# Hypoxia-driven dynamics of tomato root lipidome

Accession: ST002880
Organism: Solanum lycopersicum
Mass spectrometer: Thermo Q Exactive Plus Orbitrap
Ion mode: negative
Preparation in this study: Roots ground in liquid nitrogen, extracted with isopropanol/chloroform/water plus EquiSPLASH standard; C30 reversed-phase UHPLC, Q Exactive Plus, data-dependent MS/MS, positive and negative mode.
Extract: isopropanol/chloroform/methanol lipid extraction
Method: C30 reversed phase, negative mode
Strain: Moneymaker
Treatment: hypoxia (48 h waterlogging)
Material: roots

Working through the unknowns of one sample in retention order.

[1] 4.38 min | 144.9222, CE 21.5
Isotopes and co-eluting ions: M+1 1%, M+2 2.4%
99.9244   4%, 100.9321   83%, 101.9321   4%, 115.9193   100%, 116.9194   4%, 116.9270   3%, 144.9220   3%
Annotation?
Likely inorganic or metal-containing ion.

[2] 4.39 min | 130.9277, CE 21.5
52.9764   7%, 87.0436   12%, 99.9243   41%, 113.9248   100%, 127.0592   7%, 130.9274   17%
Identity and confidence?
Likely inorganic or metal-containing ion.

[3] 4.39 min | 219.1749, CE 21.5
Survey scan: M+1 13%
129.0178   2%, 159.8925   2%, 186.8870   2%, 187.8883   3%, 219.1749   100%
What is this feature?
Likely inorganic or metal-containing ion. This scan alone may not settle the call.
